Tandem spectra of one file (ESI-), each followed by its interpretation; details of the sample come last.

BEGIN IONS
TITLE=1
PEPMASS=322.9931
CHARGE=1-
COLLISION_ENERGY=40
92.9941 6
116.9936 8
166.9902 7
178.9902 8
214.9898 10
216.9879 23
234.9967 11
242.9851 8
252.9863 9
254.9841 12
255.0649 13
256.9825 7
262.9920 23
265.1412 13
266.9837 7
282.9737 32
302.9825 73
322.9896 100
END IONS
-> Ion formula probably C11H4F5N2O2S-. The spectrum may be mixed. Observed at 6.8 min.

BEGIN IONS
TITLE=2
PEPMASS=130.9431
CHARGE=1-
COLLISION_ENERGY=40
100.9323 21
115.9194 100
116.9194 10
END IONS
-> Likely inorganic or metal-containing ion. Observed at 6.8 min.

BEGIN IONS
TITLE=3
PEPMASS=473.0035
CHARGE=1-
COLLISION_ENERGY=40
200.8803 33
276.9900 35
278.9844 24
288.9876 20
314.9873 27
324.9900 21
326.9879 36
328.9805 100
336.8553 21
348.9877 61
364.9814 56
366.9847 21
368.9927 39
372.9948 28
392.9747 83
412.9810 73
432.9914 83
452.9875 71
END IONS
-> Likely metal adduct ion. Observed at 6.8 min.

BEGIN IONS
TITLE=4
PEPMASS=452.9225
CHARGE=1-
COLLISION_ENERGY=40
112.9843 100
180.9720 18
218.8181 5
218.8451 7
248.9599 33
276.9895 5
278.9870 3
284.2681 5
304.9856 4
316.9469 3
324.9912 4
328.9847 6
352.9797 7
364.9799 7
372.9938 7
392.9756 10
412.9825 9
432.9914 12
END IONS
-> Likely inorganic or metal-containing ion. A better scan would help confirm this. The spectrum may be mixed. Observed at 6.8 min.

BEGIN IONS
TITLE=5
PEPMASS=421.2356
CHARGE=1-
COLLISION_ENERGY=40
78.9578 26 O3P-
148.9561 6
152.9946 40 C3H6O5P-
167.0102 6 C4H8O5P-
253.2170 100 C16H29O2- (loss of C4H9O5P)
264.9865 7
266.9866 5
290.9864 5
312.9899 6
314.9831 7
316.9847 5
320.9932 7
340.9803 14
352.9840 6
360.9891 11
380.9854 11
400.9838 13
421.2349 33 C20H38O7P- precursor
END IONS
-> Probably LPA 17:1, C20H39O7P, as [M-H]-. The spectrum may be mixed. Observed at 6.8 min.

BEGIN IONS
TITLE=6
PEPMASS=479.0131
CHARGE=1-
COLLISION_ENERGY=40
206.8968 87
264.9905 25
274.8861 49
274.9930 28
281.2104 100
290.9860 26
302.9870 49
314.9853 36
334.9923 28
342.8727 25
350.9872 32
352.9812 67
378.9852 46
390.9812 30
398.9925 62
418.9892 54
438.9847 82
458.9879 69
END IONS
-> Precursor loses C2H4O2 to 418.9892. No formula scored well. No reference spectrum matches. The spectrum may be mixed. Observed at 6.8 min.

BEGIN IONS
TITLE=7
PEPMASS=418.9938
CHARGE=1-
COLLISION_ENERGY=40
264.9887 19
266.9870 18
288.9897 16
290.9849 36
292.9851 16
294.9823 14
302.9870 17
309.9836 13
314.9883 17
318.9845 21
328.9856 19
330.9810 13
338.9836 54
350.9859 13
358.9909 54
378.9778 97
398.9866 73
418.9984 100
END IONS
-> Likely metal adduct ion. The spectrum may be mixed. Observed at 6.8 min.

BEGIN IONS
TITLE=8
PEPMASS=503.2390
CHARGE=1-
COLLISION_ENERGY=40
78.9580 10 O3P-
110.9842 6
167.0111 7
218.2023 11 C16H26-•
240.9896 6
267.2324 100 C17H31O2-
290.9865 7 C7H9NaO9P-
326.9877 12
338.9848 7
354.9801 7
374.9868 7
376.9852 7
402.9872 10
422.9925 6
435.2507 54 C21H40O7P- (loss of CHNaO2)
442.9913 10
463.0027 12
483.0020 12
END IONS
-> Probably LPA 18:1, C21H41O7P, as [M-H+HCOONa]-. Another ion of the same compound would help confirm this. The spectrum may be mixed. Observed at 6.8 min.

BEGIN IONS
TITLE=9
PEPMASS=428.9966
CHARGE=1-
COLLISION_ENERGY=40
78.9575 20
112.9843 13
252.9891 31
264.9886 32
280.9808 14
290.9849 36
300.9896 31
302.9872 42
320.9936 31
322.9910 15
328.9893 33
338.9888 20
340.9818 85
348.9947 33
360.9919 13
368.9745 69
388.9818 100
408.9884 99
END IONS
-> Precursor loses HF to 408.9884, C2H4O2 to 368.9745. No formula scored well. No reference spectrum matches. The spectrum may be mixed. Observed at 6.8 min.

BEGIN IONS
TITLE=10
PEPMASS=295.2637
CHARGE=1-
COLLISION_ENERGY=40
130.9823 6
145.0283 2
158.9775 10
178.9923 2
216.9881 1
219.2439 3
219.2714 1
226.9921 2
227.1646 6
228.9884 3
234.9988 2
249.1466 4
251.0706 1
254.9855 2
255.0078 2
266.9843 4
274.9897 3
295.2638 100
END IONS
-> Likely formula C19H36O2 ([M-H]-, ion C19H35O2-). Observed at 6.8 min.

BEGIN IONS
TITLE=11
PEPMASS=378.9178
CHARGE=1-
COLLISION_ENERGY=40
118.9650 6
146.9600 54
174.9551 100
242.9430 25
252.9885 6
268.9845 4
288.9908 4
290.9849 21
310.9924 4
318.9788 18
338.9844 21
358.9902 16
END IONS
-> Likely inorganic or metal-containing ion. The spectrum may be mixed. Observed at 6.8 min.

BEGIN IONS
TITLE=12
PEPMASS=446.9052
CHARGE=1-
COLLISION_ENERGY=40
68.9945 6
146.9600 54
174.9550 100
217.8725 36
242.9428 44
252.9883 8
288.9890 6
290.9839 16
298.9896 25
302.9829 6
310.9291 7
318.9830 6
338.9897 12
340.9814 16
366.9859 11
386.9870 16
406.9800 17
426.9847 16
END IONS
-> Likely inorganic or metal-containing ion. The spectrum may be mixed. Observed at 6.8 min.

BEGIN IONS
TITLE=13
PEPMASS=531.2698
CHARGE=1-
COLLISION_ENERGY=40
78.9577 6 O3P-
110.9838 3
217.8078 4
267.1964 8 C16H27O3-
295.2639 100 C19H35O2-
463.2823 38 C23H44O7P- (loss of CHNaO2)
464.2358 6
531.2667 4 C24H45NaO9P- precursor
END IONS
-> Likely formula C23H45O7P ([M-H+HCOONa]-, ion C24H45NaO9P-). Another ion of the same compound would help confirm this. Observed at 6.8 min.

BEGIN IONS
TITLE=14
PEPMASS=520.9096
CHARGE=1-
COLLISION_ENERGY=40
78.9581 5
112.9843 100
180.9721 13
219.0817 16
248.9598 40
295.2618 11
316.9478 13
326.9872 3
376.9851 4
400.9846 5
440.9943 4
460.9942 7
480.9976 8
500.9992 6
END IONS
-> Likely inorganic or metal-containing ion. The spectrum may be mixed. Observed at 6.8 min.

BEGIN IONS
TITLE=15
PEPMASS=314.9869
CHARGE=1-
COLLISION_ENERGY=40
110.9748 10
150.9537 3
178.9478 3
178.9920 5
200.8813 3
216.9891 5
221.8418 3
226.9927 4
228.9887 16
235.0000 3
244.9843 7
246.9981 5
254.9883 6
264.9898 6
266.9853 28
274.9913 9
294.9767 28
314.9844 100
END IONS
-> Ion formula probably C18H4O4P-. May be an in-source fragment. The spectrum may be mixed. Observed at 6.9 min.

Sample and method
Sample origin: Edwardsiella tarda
Instrument: Agilent 6470A
Strain: ATCC 15947
Medium: M9 minimal medium
Time: 5 h
Material: Bacterial cells
Treatment: control (no arginine)
Sample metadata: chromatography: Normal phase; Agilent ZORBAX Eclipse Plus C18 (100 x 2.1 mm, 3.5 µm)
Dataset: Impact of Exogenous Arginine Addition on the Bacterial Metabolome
